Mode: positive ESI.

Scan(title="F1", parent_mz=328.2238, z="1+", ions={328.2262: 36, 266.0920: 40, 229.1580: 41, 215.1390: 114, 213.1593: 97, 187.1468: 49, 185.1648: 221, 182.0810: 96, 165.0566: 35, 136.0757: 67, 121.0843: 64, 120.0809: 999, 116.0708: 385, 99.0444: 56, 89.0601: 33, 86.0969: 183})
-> [M+H]+ of C16H29N3O4; a weak lead is Leu-Val-Pro, CC(C)CC(N)C(=O)NC(C(=O)N1CCCC1C(=O)O)C(C)C or something close to it. Retention 106 s.
Chance of each structure for C16H29N3O4 [M+H]+: Val-Ile-Pro, CCC(C)C(NC(=O)C(N)C(C)C)C(=O)N1CCCC1C(=O)O: 0.15; Val-Leu-Pro, CC(C)CC(NC(=O)C(N)C(C)C)C(=O)N1CCCC1C(=O)O: 0.14; Leu-Val-Pro, CC(C)CC(N)C(=O)NC(C(=O)N1CCCC1C(=O)O)C(C)C: 0.08; Ile-Val-Pro, CCC(C)C(N)C(=O)NC(C(=O)N1CCCC1C(=O)O)C(C)C: 0.05; not listed: 0.58
Peak formulas, by exact mass: 328.2262 = C16H30N3O4+ (precursor); 215.1390 = C10H19N2O3+; 213.1593 = C11H21N2O2+; 185.1648 = C10H21N2O+; 182.0810 = C9H12NO3+; 136.0757 = C8H10NO+; 120.0809 = C8H10N+; 116.0708 = C5H10NO2+; 99.0444 = C5H7O2+; 86.0969 = C5H12N+

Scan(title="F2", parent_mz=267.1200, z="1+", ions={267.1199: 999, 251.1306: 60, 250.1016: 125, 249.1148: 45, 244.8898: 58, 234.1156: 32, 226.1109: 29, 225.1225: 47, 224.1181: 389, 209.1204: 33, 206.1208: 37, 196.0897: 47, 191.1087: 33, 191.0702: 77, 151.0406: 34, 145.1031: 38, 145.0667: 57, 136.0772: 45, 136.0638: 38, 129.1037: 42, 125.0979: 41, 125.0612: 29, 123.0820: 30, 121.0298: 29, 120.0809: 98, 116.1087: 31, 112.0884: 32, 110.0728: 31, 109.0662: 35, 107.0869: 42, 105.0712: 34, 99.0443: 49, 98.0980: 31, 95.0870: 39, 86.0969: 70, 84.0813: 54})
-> By mass alone: 120.0809 C8H10N+, 105.0712 C8H9+. Retention 107 s.

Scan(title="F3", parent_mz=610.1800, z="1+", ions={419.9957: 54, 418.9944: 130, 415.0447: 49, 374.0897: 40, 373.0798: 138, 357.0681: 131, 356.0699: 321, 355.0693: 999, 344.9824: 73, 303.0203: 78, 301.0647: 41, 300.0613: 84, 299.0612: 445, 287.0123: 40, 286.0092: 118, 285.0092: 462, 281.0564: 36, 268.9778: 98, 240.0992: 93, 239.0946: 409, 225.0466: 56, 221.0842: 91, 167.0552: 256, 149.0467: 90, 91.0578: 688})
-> Reads as siloxane background ion. Retention 107 s.

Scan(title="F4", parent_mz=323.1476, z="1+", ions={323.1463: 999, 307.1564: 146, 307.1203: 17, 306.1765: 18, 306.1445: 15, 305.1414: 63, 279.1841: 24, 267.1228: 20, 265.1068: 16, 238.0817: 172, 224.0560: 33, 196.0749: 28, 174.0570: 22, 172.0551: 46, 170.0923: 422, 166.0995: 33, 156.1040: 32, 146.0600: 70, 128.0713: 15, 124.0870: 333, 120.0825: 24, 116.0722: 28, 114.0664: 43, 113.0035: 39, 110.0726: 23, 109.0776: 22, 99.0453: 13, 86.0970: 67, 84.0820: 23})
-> By mass alone: 170.0923 C7H12N3O2+, 86.0970 C5H12N+, 84.0820 C5H10N+. Retention 109 s.

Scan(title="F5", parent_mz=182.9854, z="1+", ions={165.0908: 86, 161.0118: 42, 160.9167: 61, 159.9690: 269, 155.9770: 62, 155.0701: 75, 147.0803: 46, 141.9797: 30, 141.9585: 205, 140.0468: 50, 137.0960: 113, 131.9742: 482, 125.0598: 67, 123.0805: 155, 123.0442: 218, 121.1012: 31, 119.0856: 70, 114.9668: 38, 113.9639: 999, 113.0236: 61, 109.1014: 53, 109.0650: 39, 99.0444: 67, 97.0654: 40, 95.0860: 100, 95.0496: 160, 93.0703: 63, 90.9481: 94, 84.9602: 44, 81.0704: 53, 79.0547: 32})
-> Probably not a sample metabolite as such: iron adduct ion, FeC5H7N2O2+. Retention 109 s.

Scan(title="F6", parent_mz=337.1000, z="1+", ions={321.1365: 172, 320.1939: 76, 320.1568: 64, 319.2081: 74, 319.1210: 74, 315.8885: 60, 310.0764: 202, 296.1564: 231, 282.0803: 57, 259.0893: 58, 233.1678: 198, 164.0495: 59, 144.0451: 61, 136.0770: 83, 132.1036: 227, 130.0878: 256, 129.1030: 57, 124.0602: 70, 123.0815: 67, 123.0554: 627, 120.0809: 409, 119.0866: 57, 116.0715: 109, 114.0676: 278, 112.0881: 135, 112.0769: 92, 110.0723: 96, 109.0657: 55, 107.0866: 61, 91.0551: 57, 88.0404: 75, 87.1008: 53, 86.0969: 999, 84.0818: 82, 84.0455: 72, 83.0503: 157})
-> Formula candidates: C19H17N2O2S+, score 0.14. By mass alone: 136.0770 C8H10NO+, 129.1030 C6H13N2O+, 123.0815 C8H11O+, 120.0809 C8H10N+, 119.0866 C9H11+, 116.0715 C5H10NO2+, 112.0769 C6H10NO+, 109.0657 C7H9O+, 107.0866 C8H11+, 91.0551 C7H7+, 88.0404 C3H6NO2+, 86.0969 C5H12N+, 84.0818 C5H10N+, 84.0455 C4H6NO+, 83.0503 C5H7O+. Retention 110 s.

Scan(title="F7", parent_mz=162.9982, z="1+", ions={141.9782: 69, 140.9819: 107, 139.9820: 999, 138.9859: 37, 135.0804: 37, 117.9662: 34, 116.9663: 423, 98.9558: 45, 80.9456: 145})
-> Reads as inorganic or metal-containing ion. Retention 110 s.

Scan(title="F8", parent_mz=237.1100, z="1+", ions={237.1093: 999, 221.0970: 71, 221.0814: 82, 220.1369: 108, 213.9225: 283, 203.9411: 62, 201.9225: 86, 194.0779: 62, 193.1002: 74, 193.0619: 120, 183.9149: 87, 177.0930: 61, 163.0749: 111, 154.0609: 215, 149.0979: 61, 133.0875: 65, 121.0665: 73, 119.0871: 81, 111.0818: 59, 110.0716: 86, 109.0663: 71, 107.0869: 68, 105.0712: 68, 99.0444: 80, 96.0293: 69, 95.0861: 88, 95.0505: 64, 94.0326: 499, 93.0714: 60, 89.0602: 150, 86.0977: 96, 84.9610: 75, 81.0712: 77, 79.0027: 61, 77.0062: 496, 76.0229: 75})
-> By mass alone: 154.0609 C6H8N3O2+, 95.0861 C7H11+, 89.0602 C4H9O2+, 81.0712 C6H9+. Retention 111 s.

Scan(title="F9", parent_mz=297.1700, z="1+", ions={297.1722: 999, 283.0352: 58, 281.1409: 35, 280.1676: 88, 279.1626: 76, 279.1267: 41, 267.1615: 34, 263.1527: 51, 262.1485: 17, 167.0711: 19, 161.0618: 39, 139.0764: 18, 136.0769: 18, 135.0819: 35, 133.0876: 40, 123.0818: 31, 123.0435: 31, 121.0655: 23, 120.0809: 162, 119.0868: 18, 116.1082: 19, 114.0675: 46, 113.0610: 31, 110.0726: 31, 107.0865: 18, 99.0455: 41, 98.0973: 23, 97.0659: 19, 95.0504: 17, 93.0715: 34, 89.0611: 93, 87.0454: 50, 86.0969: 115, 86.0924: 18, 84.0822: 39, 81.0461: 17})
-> Precursor loses CH2O to 267.1615. By mass alone: 136.0769 C8H10NO+, 123.0818 C8H11O+, 121.0655 C8H9O+, 120.0809 C8H10N+, 119.0868 C9H11+, 116.1082 C6H14NO+, 113.0610 C6H9O2+, 107.0865 C8H11+, 98.0973 C6H12N+, 97.0659 C6H9O+, 95.0504 C6H7O+, 86.0969 C5H12N+. Retention 111 s.

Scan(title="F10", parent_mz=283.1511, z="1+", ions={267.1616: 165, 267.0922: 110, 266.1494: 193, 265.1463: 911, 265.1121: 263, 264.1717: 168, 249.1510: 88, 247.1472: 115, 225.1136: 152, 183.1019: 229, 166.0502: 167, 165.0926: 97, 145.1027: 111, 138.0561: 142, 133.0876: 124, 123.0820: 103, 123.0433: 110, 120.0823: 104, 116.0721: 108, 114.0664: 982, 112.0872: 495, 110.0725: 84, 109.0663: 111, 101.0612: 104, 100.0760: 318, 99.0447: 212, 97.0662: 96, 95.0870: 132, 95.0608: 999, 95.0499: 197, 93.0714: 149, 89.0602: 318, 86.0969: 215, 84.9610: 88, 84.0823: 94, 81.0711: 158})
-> By mass alone: 99.0447 C5H7O2+, 89.0602 C4H9O2+, 86.0969 C5H12N+, 81.0711 C6H9+. Retention 111 s.

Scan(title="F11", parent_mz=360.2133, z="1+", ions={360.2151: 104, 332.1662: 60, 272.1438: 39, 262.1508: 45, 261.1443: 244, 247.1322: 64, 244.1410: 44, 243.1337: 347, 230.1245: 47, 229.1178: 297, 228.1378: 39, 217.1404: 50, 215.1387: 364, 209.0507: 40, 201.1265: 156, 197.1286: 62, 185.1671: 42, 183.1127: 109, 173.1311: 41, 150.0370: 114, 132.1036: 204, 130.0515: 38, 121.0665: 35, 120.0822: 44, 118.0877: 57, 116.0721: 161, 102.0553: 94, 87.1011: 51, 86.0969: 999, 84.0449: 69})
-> [M+H]+ of C16H29N3O6; a weak lead is Ile-Glu-Val, CCC(C)C(N)C(=O)NC(CCC(=O)O)C(=O)NC(C(=O)O)C(C)C or something close to it. Retention 112 s.
Chance of each structure for C16H29N3O6 [M+H]+: Ile-Glu-Val, CCC(C)C(N)C(=O)NC(CCC(=O)O)C(=O)NC(C(=O)O)C(C)C: 0.43; Leu-Glu-Val, CC(C)CC(N)C(=O)NC(CCC(=O)O)C(=O)NC(C(=O)O)C(C)C: 0.09; not listed: 0.48
Peak formulas, by exact mass: 360.2151 = C16H30N3O6+ (precursor); 261.1443 = C11H21N2O5+ loss of C5H9NO; 243.1337 = C11H19N2O4+; 229.1178 = C10H17N2O4+; 215.1387 = C10H19N2O3+; 201.1265 = C14H17O+; 197.1286 = C10H17N2O2+; 183.1127 = C9H15N2O2+; 102.0553 = C4H8NO2+; 86.0969 = C5H12N+; 84.0449 = C4H6NO+

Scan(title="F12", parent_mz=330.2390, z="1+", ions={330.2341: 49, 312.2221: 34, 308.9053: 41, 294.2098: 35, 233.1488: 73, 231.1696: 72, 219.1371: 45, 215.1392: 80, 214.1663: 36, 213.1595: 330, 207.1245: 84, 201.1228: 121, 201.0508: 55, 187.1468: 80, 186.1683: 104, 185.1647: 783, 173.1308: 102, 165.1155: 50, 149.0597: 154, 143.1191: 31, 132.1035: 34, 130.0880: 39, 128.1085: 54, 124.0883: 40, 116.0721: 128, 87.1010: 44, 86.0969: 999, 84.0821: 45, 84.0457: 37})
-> [M+H]+ of C16H31N3O4; a weak lead is Ile-Val-Val, CCC(C)C(N)C(=O)NC(C(=O)NC(C(=O)O)C(C)C)C(C)C or something close to it. A better scan would help confirm this. Retention 112 s.
Chance of each structure for C16H31N3O4 [M+H]+: Ile-Val-Val, CCC(C)C(N)C(=O)NC(C(=O)NC(C(=O)O)C(C)C)C(C)C: 0.14; Leu-Val-Val, CC(C)CC(N)C(=O)NC(C(=O)NC(C(=O)O)C(C)C)C(C)C: 0.08; not listed: 0.78
Peak formulas, by exact mass: 233.1488 = C10H21N2O4+ loss of C6H11N; 231.1696 = C11H23N2O3+ loss of C5H9NO; 219.1371 = C14H19O2+; 215.1392 = C10H19N2O3+; 213.1595 = C11H21N2O2+; 201.1228 = C9H17N2O3+; 185.1647 = C10H21N2O+; 149.0597 = C9H9O2+; 86.0969 = C5H12N+

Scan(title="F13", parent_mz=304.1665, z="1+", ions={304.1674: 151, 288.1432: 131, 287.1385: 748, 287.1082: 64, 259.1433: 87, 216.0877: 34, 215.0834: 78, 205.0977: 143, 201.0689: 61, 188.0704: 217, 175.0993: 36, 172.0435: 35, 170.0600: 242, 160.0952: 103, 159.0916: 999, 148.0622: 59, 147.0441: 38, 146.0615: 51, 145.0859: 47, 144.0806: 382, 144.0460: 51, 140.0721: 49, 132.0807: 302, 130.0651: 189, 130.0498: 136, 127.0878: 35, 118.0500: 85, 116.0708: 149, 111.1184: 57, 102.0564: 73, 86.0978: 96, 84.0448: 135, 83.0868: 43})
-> [M+H]+ of C16H21N3O3; a weak lead is tryptophylvaline, CC(C)C(NC(=O)C(N)Cc1c[nH]c2ccccc12)C(=O)O or something close to it. Likely class: Carboxylic acids and derivatives. Retention 112 s.
Chance of each structure for C16H21N3O3 [M+H]+: tryptophylvaline, CC(C)C(NC(=O)C(N)Cc1c[nH]c2ccccc12)C(=O)O: 0.54; Val-trp, CC(C)C(N)C(=O)NC(Cc1c[nH]c2ccccc12)C(=O)O: 0.11; not listed: 0.35
Peak formulas, by exact mass: 304.1674 = C16H22N3O3+ (precursor); 287.1385 = C16H19N2O3+ loss of NH3; 259.1433 = C15H19N2O2+ loss of CH3NO; 215.0834 = C12H11N2O2+ loss of C4H11NO; 205.0977 = C11H13N2O2+ loss of C5H9NO; 188.0704 = C11H10NO2+; 170.0600 = C11H8NO+; 159.0916 = C10H11N2+; 144.0806 = C10H10N+; 132.0807 = C9H10N+; 130.0651 = C9H8N+; 130.0498 = C5H8NO3+; 118.0500 = C4H8NO3+; 116.0708 = C5H10NO2+; 84.0448 = C4H6NO+

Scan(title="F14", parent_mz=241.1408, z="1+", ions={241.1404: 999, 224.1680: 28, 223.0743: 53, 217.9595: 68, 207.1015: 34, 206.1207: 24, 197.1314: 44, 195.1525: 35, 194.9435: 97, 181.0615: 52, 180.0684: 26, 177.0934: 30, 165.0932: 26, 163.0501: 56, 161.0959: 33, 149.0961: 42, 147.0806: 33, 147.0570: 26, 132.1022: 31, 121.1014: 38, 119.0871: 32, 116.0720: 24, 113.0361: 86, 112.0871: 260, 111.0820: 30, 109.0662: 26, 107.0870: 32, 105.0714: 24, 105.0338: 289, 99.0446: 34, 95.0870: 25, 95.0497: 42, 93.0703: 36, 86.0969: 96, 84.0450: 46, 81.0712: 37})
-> No confident match or formula. Retention 113 s.

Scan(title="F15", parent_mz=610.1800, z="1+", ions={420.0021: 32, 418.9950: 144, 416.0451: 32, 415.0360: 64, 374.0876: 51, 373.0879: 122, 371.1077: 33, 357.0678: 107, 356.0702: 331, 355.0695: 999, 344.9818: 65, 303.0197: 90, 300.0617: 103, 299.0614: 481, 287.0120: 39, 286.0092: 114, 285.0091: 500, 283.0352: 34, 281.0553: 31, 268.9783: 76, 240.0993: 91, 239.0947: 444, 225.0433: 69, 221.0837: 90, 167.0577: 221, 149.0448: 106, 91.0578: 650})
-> Reads as siloxane background ion. Retention 113 s.

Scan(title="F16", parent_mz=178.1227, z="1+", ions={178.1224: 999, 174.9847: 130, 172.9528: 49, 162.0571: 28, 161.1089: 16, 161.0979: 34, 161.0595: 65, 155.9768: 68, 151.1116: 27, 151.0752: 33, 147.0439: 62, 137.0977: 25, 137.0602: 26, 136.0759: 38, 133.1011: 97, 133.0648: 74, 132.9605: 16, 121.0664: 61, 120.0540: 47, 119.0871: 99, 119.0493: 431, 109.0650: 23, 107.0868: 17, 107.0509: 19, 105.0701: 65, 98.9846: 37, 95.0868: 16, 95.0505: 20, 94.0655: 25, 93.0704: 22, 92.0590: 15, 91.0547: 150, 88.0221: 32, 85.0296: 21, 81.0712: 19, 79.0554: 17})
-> Ion formula C11H16NO+; adduct and structure open. A better scan would help confirm this. Retention 114 s.
Peak formulas, by exact mass: 178.1224 = C11H16NO+ (precursor); 151.1116 = C10H15O+ loss of HCN; 136.0759 = C8H10NO+ loss of C3H6; 133.0648 = C9H9O+ loss of C2H7N; 119.0493 = C8H7O+ loss of C3H9N; 109.0650 = C7H9O+ loss of C4H7N; 105.0701 = C8H9+ loss of C3H7NO; 94.0655 = C6H8N+ loss of C5H8O; 93.0704 = C7H9+ loss of C4H7NO; 91.0547 = C7H7+ loss of C4H9NO; 81.0712 = C6H9+ loss of C5H7NO; 79.0554 = C6H7+ loss of C5H9NO

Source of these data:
Organism listed for the study: Homo sapiens
Mass spectrometer: Q Exactive
Preparation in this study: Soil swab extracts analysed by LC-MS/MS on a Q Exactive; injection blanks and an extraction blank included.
Setting: pine forest
Treatment: corpse decomposition
Health: post rupture
Material: soil beneath corpse left hip
Time: 10 days since placement
Data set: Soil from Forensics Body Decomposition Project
Keywords: Corpse, Swab, Decomposition
MassIVE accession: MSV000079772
